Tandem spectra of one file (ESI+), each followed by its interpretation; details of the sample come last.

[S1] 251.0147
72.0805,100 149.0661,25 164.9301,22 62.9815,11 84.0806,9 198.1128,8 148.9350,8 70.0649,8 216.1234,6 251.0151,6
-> No formula scored well. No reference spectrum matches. RT 0.7 min.

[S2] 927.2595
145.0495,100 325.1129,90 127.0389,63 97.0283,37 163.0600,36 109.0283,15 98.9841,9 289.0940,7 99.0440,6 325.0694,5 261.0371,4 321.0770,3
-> Fragments with one fitting formula: 145.0495 C6H9O4+, 127.0389 C6H7O3+, 109.0283 C6H5O2+, 99.0440 C5H7O2+, 97.0283 C5H5O2+. No formula scored well. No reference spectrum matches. RT 0.8 min.

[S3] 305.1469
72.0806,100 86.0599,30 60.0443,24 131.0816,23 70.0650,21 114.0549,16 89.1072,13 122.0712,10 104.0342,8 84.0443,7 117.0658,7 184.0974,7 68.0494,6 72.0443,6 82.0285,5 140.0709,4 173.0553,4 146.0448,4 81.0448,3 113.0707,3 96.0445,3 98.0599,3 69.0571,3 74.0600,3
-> Fragments with one fitting formula: 131.0816 C5H11N2O2+, 122.0712 C6H8N3+, 117.0658 C4H9N2O2+, 114.0549 C5H8NO2+, 104.0342 C3H6NO3+, 89.1072 C4H13N2+, 86.0599 C4H8NO+, 84.0443 C4H6NO+, 72.0806 C4H10N+, 72.0443 C3H6NO+, 70.0650 C4H8N+, 68.0494 C4H6N+, 60.0443 C2H6NO+. Often a marker: 70.0650 (proline immonium); isomers are possible. No formula scored well. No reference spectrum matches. RT 1.1 min.

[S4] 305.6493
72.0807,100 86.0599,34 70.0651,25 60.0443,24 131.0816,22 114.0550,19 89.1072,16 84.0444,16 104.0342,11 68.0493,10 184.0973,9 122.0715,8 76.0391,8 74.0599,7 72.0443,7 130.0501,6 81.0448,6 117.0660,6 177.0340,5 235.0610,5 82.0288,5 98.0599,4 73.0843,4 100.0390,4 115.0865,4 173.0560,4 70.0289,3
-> Fragments with one fitting formula: 104.0342 C3H6NO3+, 89.1072 C4H13N2+, 86.0599 C4H8NO+, 84.0444 C4H6NO+, 81.0448 C4H5N2+, 76.0391 C2H6NO2+, 74.0599 C3H8NO+, 72.0807 C4H10N+, 72.0443 C3H6NO+, 70.0651 C4H8N+, 68.0493 C4H6N+, 60.0443 C2H6NO+. Often a marker: 84.0444 (glutamate or glutamine fragment), 70.0651 (proline immonium); isomers are possible. No formula scored well. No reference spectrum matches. RT 1.1 min.

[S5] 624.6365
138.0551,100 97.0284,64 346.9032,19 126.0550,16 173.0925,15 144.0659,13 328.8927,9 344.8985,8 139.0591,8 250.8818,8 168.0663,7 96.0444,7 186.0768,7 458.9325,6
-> Fragments with one fitting formula: 144.0659 C6H10NO3+, 138.0551 C7H8NO2+, 126.0550 C6H8NO2+, 97.0284 C5H5O2+, 96.0444 C5H6NO+. No formula scored well. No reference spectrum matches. RT 1.2 min.

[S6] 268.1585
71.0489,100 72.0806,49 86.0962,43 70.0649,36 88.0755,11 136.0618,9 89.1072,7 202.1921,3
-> Fragments with one fitting formula: 136.0618 C5H6N5+, 89.1072 C4H13N2+, 88.0755 C4H10NO+, 86.0962 C5H12N+, 72.0806 C4H10N+, 70.0649 C4H8N+. Often a marker: 86.0962 (leucine or isoleucine immonium), 70.0649 (proline immonium); isomers are possible. No formula scored well. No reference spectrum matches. RT 1.3 min.

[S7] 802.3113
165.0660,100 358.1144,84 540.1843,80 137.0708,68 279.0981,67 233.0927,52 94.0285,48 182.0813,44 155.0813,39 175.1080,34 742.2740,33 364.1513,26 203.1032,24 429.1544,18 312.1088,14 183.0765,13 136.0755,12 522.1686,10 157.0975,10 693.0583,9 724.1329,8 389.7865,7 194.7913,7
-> Fragments with one fitting formula: 157.0975 C7H13N2O2+, 155.0813 C7H11N2O2+, 137.0708 C7H9N2O+, 136.0755 C8H10NO+, 94.0285 C5H4NO+. No formula scored well. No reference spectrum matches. RT 1.5 min.

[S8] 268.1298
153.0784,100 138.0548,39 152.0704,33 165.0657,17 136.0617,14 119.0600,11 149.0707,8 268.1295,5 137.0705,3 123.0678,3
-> C12H18N3O4+; most likely C12H17N3O4 as [M+H]+. No structure assigned. (p = 0.73). RT 3.4 min.
Annotated peaks: m/z 119.0600 C7H7N2+; m/z 138.0548 C7H8NO2+; m/z 149.0707 C8H9N2O+; m/z 152.0704 C8H10NO2+; m/z 153.0784 C8H11NO2+•; m/z 165.0657 C8H9N2O2+; m/z 268.1295 C12H18N3O4+ precursor

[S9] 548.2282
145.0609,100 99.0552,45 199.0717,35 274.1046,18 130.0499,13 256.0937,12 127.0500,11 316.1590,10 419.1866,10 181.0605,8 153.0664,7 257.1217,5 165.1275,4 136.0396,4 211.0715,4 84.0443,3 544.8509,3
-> Fragments with one fitting formula: 145.0609 C5H9N2O3+, 130.0499 C5H8NO3+, 127.0500 C5H7N2O2+, 99.0552 C4H7N2O+. Ranked ion formulas (unconfirmed): C23H38N3O10S+ (95% of fragment height). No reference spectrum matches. RT 5.2 min.

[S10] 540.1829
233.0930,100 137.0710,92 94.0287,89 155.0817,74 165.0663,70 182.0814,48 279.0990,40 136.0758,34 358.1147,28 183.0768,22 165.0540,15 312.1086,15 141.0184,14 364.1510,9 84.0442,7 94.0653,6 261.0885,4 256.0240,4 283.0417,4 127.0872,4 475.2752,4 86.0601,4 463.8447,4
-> Fragments with one fitting formula: 155.0817 C7H11N2O2+, 141.0184 C6H5O4+, 137.0710 C7H9N2O+, 136.0758 C8H10NO+, 94.0653 C6H8N+, 94.0287 C5H4NO+, 84.0442 C4H6NO+. Often a marker: 136.0758 (tyrosine immonium); isomers are possible. No formula scored well. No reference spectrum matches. RT 5.9 min.

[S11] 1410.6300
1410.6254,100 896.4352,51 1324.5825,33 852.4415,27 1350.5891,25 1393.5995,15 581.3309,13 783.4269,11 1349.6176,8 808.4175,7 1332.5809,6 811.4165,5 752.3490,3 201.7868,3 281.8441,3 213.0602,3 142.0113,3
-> Losses from the precursor: NH3 to 1393.5995, C6H6 to 1332.5809. No formula scored well. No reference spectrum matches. RT 5.9 min.

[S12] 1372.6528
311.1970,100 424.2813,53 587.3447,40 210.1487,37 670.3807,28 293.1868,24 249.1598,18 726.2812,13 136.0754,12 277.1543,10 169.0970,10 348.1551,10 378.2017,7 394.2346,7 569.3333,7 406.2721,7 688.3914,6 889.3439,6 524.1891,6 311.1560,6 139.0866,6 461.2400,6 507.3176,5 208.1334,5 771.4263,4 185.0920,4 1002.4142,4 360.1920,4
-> Fragments with one fitting formula: 169.0970 C8H13N2O2+, 139.0866 C7H11N2O+, 136.0754 C8H10NO+. No formula scored well. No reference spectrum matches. RT 5.9 min.

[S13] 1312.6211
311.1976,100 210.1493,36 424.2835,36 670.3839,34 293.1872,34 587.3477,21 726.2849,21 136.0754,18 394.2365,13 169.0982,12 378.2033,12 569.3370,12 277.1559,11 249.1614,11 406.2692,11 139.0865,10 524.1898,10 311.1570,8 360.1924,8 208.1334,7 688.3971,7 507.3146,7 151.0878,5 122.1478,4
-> Fragments with one fitting formula: 139.0865 C7H11N2O+, 136.0754 C8H10NO+. Often a marker: 136.0754 (tyrosine immonium); isomers are possible. No formula scored well. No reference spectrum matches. RT 5.9 min.

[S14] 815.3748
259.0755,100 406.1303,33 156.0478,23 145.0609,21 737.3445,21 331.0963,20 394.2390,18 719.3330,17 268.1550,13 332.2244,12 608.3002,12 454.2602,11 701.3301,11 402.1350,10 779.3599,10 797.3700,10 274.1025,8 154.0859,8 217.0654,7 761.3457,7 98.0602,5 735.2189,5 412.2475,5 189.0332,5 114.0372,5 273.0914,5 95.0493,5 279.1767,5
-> Fragments with one fitting formula: 154.0859 C8H12NO2+, 145.0609 C5H9N2O3+, 98.0602 C5H8NO+. No formula scored well. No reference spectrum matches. RT 6.0 min.

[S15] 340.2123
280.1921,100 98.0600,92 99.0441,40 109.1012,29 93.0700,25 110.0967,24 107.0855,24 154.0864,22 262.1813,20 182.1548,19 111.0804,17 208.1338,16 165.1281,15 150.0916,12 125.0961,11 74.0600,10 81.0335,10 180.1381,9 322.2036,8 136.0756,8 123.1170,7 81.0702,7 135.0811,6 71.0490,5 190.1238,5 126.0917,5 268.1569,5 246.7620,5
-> C18H30NO5+; most likely C18H29NO5 as [M+H]+. No structure assigned. (p = 0.85). RT 7.5 min.
Annotated peaks: m/z 71.0490 C4H7O+; m/z 74.0600 C3H8NO+; m/z 81.0335 C5H5O+; m/z 81.0702 C6H9+; m/z 93.0700 C7H9+; m/z 98.0600 C5H8NO+; m/z 99.0441 C5H7O2+; m/z 107.0855 C8H11+; m/z 109.1012 C8H13+; m/z 110.0967 C7H12N+; m/z 111.0804 C7H11O+; m/z 123.1170 C9H15+; m/z 125.0961 C8H13O+; m/z 126.0917 C7H12NO+; m/z 135.0811 C9H11O+; m/z 136.0756 C8H10NO+; m/z 150.0916 C9H12NO+; m/z 154.0864 C8H12NO2+; m/z 165.1281 C11H17O+; m/z 180.1381 C11H18NO+; m/z 182.1548 C11H20NO+; m/z 208.1338 C12H18NO2+

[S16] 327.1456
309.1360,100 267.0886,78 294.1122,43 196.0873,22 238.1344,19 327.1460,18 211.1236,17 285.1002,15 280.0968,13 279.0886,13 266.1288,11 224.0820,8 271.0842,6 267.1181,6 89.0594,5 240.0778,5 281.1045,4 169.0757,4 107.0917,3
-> Best ion formula, uncertain: C17H19N4O3+. (p = 0.85). RT 7.8 min.
Annotated peaks: m/z 196.0873 C12H10N3+; m/z 211.1236 C14H15N2+; m/z 224.0820 C13H10N3O+; m/z 238.1344 C15H16N3+; m/z 266.1288 C16H16N3O+; m/z 294.1122 C16H14N4O2+•; m/z 327.1460 C17H19N4O3+ precursor

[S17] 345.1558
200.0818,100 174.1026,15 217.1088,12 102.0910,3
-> C17H21N4O4+; most likely C17H20N4O4 as [M+H]+. No structure assigned. (p = 0.71). RT 7.8 min.
Annotated peaks: m/z 174.1026 C10H12N3+; m/z 200.0818 C11H10N3O+; m/z 217.1088 C11H13N4O+

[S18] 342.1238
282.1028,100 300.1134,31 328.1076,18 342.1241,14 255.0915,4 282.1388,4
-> Losses from the precursor: C2H2O to 300.1134, C2H4O2 to 282.1028. Ranked ion formulas (unconfirmed): C21H16N3O2+ (86% of fragment height). The first would be C21H15N3O2 as [M+H]+. If C21H16N3O2+: peaks explained: 328.1076 C20H14N3O2+, 300.1134 C19H14N3O+, 282.1028 C19H12N3+, 255.0915 C18H11N2+. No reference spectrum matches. RT 7.9 min.

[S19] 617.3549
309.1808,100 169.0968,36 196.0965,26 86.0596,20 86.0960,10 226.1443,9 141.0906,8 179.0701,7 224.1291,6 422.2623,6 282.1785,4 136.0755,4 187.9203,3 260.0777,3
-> Best ion formula, uncertain: C32H49N4O8+. (p = 0.61). RT 7.9 min.
Annotated peaks: m/z 86.0596 C4H8NO+; m/z 86.0960 C5H12N+; m/z 141.0906 C8H13O2+; m/z 169.0968 C8H13N2O2+; m/z 179.0701 C10H11O3+; m/z 196.0965 C10H14NO3+; m/z 226.1443 C12H20NO3+; m/z 309.1808 C16H25N2O4+

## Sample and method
Organism or sample type: Burkholderia
Instrument: Orbitrap ID-X
This injection: method: Orbitrap ID-X LC-MS/MS; extract: methanol pellet extraction
Data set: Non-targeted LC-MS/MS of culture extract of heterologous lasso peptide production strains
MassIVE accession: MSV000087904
